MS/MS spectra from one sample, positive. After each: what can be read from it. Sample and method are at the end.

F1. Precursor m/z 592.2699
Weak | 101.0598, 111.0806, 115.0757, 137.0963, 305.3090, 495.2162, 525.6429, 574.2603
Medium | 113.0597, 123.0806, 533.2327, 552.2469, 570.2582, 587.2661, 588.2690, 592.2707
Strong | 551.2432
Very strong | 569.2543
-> Small ions: 123.0806 C8H11O+, 113.0597 C6H9O2+. RT 6.3 min.

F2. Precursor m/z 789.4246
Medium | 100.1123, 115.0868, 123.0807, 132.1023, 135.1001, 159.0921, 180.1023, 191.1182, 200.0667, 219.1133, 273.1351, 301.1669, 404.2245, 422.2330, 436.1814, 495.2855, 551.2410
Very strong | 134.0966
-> Small ions: 159.0921 C10H11N2+, 134.0966 C9H12N+, 132.1023 C6H14NO2+, 123.0807 C8H11O+, 115.0868 C5H11N2O+, 100.1123 C6H14N+. RT 6.3 min.

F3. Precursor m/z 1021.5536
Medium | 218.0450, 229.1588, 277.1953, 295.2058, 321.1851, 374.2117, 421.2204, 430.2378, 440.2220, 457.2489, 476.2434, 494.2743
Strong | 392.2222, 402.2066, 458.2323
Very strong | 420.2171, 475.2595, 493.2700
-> Ion formula probably C58H77N4O12+. Confidence 0.53. RT 6.4 min.
Annotated peaks: m/z 218.0450 C11H8NO4+; m/z 229.1588 C16H21O+; m/z 277.1953 C21H25+; m/z 295.2058 C21H27O+; m/z 321.1851 C22H25O2+; m/z 374.2117 C25H28NO2+; m/z 392.2222 C25H30NO3+; m/z 402.2066 C26H28NO3+; m/z 420.2171 C26H30NO4+; m/z 430.2378 C28H32NO3+; m/z 440.2220 C29H30NO3+; m/z 457.2489 C29H33N2O3+; m/z 458.2323 C29H32NO4+; m/z 476.2434 C29H34NO5+; m/z 493.2700 C29H37N2O5+

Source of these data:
Sample origin: Lysobacter sp. YR284
Mass spectrometer: Q Exactive
Preparation in this study: Culture supernatant dried, extracted with methanol:water 1:1; reverse phase C18 LC-MS/MS on Q Exactive, positive electrospray ionization.
This injection: material: culture supernatant; extract: methanol-water (1:1); medium: R2A; strain: Lysobacter sp. YR284; method: C18 reverse phase, positive mode, Q Exactive
Study: Populus trees 153 microbial isolates
Repository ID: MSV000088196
